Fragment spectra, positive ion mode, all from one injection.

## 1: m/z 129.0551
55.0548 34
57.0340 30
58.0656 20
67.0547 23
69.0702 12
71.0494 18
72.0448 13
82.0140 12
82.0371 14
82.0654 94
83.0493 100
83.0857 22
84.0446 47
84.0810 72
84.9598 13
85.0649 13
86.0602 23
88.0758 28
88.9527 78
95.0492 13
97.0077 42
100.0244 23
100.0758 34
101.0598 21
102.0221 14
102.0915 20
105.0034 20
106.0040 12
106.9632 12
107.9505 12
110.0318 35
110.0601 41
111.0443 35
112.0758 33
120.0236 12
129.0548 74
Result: Neutral losses: H2O to 111.0443, CO to 101.0598, CH2O2 to 83.0493, C2H2O3 to 55.0548. Fragments with one fitting formula: 111.0443 C6H7O2+, 101.0598 C5H9O2+, 95.0492 C6H7O+, 85.0649 C5H9O+, 84.0446 C4H6NO+, 83.0493 C5H7O+, 72.0448 C3H6NO+, 71.0494 C4H7O+, 69.0702 C5H9+, 67.0547 C5H7+, 57.0340 C3H5O+, 55.0548 C4H7+. No confident formula. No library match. Eluted at 0.4 min.

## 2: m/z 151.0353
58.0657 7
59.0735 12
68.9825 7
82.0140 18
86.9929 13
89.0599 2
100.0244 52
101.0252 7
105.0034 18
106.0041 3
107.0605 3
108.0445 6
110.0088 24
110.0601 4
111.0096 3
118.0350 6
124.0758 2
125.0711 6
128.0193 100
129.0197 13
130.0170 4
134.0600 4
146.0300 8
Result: Reads as magnesium adduct ion (MgC5H7N2O2+). This scan alone may not settle the call. Estimated probability 0.77. Eluted at 0.2 min.

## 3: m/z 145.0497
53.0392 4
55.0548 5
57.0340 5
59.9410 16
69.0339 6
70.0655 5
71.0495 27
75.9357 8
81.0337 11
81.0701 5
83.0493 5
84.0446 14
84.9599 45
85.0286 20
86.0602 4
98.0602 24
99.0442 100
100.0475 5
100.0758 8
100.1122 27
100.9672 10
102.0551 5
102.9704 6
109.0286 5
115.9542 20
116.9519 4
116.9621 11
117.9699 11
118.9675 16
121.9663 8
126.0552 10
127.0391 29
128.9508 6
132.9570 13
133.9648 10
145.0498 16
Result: Ion formula C6H9O4+; adduct and structure open. Eluted at 0.3 min.

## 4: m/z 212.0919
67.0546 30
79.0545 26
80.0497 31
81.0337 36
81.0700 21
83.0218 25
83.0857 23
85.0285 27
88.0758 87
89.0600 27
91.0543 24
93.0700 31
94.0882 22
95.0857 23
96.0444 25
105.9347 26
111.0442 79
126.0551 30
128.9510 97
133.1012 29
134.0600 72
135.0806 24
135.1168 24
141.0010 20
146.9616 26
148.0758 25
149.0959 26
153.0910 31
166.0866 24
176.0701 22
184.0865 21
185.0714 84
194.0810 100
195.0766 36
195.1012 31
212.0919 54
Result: Neutral losses: H2O to 194.0810, CH2O2 to 166.0866, CH2O2 + H2O to 148.0758, C5H8O4 to 80.0497. Fragments with one fitting formula: 166.0866 C9H12NO2+, 149.0959 C10H13O+, 135.0806 C9H11O+, 133.1012 C10H13+, 126.0551 C6H8NO2+, 111.0442 C6H7O2+, 96.0444 C5H6NO+, 95.0857 C7H11+, 93.0700 C7H9+, 91.0543 C7H7+, 89.0600 C4H9O2+, 88.0758 C4H10NO+, 85.0285 C4H5O2+, 83.0857 C6H11+, 81.0700 C6H9+, 81.0337 C5H5O+, 80.0497 C5H6N+, 79.0545 C6H7+, 67.0546 C5H7+. No confident formula. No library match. Eluted at 0.3 min.

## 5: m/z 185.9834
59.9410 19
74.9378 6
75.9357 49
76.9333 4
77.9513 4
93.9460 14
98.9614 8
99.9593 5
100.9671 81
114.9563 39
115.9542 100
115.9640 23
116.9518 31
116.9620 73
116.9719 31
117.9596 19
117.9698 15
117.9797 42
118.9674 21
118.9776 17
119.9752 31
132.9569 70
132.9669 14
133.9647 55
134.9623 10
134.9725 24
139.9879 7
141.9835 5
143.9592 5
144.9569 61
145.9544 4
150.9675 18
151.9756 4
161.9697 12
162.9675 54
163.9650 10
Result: Likely inorganic or metal-containing ion. Estimated probability 0.80. Eluted at 0.2 min.

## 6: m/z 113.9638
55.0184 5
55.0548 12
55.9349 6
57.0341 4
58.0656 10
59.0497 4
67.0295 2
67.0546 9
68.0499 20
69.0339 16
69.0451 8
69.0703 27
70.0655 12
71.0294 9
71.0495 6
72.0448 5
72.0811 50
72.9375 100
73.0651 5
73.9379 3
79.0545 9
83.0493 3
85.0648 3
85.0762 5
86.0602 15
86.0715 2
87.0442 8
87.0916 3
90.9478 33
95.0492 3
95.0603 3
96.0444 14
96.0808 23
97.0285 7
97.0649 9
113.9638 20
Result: Reads as iron adduct ion (FeC2H4NO+). This scan alone may not settle the call. Estimated probability 0.95. Eluted at 0.3 min.

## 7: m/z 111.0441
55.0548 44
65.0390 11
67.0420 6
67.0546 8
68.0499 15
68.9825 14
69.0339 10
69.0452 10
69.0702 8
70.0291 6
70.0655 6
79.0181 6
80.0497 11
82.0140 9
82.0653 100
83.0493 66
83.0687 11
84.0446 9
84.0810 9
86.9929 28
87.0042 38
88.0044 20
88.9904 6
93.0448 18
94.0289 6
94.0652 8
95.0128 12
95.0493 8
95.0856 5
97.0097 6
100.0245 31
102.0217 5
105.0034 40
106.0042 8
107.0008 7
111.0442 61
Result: C6H7O2+; most likely C6H6O2 as [M+H]+. No structure assigned. Eluted at 0.3 min.

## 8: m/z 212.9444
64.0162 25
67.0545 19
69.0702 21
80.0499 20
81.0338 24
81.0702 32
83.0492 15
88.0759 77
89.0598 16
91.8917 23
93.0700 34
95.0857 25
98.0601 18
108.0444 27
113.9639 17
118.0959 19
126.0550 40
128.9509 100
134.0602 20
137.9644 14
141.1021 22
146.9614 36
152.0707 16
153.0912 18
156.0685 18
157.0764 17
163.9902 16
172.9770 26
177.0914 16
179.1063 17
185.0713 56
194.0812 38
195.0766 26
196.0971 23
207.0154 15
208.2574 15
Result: No confident formula. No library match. Eluted at 0.2 min.

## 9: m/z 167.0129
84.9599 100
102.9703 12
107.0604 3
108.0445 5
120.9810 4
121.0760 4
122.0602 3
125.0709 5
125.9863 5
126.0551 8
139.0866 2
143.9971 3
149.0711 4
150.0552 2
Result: Reads as calcium adduct ion (CaC5H7N2O2+). Estimated probability 0.65. Eluted at 0.1 min.

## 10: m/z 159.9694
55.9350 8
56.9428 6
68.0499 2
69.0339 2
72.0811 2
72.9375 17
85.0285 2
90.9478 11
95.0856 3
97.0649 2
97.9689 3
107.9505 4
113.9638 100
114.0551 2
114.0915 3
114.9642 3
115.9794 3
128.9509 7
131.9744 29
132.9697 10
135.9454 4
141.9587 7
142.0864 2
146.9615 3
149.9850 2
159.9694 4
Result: Likely inorganic or metal-containing ion. Estimated probability 0.80. Eluted at 0.4 min.

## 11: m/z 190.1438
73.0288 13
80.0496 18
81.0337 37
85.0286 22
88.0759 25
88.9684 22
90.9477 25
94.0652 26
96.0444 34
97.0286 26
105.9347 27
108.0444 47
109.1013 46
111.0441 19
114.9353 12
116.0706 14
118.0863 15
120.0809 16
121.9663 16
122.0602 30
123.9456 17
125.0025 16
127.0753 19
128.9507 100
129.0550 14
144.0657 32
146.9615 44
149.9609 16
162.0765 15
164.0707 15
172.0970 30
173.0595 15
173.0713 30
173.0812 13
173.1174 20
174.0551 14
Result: Ion formula probably C9H20NO3+. Some main peaks are unassigned, so the spectrum may be mixed. Eluted at 0.3 min.

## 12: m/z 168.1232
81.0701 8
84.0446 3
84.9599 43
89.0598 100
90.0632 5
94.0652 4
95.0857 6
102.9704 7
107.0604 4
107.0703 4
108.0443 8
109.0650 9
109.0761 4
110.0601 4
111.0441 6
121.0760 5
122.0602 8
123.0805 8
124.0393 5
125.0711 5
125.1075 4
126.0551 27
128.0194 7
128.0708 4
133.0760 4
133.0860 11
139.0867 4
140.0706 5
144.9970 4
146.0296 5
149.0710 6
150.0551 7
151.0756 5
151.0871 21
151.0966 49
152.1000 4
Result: Ion formula probably C6H18NO4+. Estimated probability 0.87. Eluted at 0.4 min.
Possible structures for C6H14O4 [M+NH4]+ (probability): Triethylene glycol, OCCOCCOCCO (0.30); other (0.70)
Assigned peaks: 151.0966 C6H15O4+ loss of NH3; 133.0860 C6H13O3+ loss of H2O + NH3; 89.0598 C4H9O2+ loss of C2H9NO2

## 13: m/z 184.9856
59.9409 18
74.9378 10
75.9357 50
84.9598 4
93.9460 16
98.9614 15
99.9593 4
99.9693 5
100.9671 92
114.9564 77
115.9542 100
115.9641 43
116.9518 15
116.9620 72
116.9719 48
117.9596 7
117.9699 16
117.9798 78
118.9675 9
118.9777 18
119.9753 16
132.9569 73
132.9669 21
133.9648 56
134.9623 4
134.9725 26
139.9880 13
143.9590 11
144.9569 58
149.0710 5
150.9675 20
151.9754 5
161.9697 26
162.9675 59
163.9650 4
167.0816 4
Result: Likely inorganic or metal-containing ion. Estimated probability 0.80. Eluted at 0.2 min.

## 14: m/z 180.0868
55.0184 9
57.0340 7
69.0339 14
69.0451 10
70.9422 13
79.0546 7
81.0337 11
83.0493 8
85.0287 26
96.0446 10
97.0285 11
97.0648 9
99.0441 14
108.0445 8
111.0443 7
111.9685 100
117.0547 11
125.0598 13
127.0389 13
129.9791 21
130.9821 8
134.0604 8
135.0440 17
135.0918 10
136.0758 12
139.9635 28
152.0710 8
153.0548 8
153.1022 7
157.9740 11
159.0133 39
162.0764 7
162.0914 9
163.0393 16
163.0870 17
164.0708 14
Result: Ion formula probably C6H14NO5+. Some main peaks are unassigned, so the spectrum may be mixed. Eluted at 0.3 min.

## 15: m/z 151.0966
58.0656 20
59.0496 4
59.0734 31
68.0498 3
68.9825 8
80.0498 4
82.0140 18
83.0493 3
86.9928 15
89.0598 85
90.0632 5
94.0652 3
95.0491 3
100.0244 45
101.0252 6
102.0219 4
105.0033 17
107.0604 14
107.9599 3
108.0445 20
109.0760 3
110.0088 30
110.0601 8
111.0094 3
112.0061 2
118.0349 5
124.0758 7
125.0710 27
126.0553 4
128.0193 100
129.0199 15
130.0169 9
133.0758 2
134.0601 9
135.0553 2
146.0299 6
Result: C6H15O4+; most likely C6H14O4 as [M+H]+. No structure assigned. Some main peaks are unassigned, so the spectrum may be mixed. Eluted at 0.4 min.

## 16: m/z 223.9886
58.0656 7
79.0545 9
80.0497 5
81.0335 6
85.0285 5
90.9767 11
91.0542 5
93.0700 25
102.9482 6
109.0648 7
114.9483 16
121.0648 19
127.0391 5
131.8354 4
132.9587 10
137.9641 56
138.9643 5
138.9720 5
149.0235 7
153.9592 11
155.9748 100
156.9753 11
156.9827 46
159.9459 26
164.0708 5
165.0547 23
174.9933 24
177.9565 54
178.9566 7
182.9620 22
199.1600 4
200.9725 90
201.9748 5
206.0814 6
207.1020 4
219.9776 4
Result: Likely inorganic or metal-containing ion. Estimated probability 0.80. Eluted at 0.2 min.

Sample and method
MS platform: Q Exactive
Method: solvent blank
Run type: blank
